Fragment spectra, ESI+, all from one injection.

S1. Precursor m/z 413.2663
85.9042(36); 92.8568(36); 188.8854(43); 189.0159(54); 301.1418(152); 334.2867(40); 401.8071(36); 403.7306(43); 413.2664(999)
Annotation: [M+Na]+ of C24H38O4; a weak lead is Diisooctyl phthalate, CC(C)CCCCCOC(=O)c1ccccc1C(=O)OCCCCCC(C)C or something close to it. Class: Benzene and substituted derivatives. Confidence 0.52. Observed at 1728 s.
Candidates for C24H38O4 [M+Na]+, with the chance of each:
- Dioctyl Phthalate, CCCCCCCCOC(=O)c1ccccc1C(=O)OCCCCCCCC 0.30
- Diisooctyl phthalate, CC(C)CCCCCOC(=O)c1ccccc1C(=O)OCCCCCC(C)C 0.06
- something else 0.64
Peak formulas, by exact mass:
- 413.2664 precursor
- 334.2867 C22H38O2+•
- 301.1418 C16H22NaO4+
- 189.0159 C8H6NaO4+

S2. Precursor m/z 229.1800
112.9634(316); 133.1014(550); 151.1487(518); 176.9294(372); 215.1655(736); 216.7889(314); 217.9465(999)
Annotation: Tentative composition C13H25O3+. Observed at 1729 s.

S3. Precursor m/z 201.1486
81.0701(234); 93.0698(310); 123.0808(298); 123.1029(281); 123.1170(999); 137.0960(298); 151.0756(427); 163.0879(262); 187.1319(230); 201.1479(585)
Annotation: Tentative composition C11H21O3+. Confidence 0.80. Observed at 1730 s.
Peak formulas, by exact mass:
- 201.1479 precursor
- 137.0960 C9H13O+ (loss of C2H8O2)
- 123.1170 C9H15+ (loss of C2H6O3)
- 123.0808 C8H11O+ (loss of C3H10O2)
- 93.0698 C7H9+
- 81.0701 C6H9+

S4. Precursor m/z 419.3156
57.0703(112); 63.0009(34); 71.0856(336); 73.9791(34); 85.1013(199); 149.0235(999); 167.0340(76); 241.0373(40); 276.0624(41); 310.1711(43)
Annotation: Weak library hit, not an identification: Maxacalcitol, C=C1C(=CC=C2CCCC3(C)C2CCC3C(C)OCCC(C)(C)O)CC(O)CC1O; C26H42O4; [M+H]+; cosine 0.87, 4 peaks. Ranked ion formulas (unconfirmed): C26H43O4+ 0.86. Under C26H43O4+: peaks explained: 167.0340 C8H7O4+, 149.0235 C8H5O3+, 85.1013 C6H13+, 71.0856 C5H11+, 57.0703 C4H9+. Observed at 1731 s.

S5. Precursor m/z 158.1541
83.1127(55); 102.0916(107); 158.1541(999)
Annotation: Ion C9H20NO+, likely [M+H]+ of C9H19NO; structure open. A better scan would help confirm this. Confidence 0.91. Observed at 1750 s.
Peak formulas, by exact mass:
- 158.1541 precursor
- 102.0916 C5H12NO+ (loss of C4H8)

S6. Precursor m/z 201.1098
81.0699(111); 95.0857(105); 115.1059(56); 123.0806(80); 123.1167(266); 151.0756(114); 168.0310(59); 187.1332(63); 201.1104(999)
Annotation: Tentative composition C8H18NaO4+. The call may need more than this one scan. Observed at 1769 s.

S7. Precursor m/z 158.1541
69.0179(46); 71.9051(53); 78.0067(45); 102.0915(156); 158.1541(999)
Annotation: Ion C9H20NO+, likely [M+H]+ of C9H19NO; structure open. Confidence 0.90. Observed at 1771 s.
Peak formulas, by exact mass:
- 158.1541 precursor
- 102.0915 C5H12NO+ (loss of C4H8)

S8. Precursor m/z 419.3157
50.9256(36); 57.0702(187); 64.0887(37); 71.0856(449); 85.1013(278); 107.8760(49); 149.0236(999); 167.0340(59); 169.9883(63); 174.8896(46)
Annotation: Ranked ion formulas (unconfirmed): C26H43O4+ 0.86. Under C26H43O4+: fragment formulas: 167.0340 C8H7O4+, 149.0236 C8H5O3+, 85.1013 C6H13+, 71.0856 C5H11+, 57.0702 C4H9+. Observed at 1772 s.

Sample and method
Source given for the study: environmental samples
This injection: method: laboratory 24; material: algae extract 45% in marine DOM; extract: PPL solid-phase extraction
Dataset: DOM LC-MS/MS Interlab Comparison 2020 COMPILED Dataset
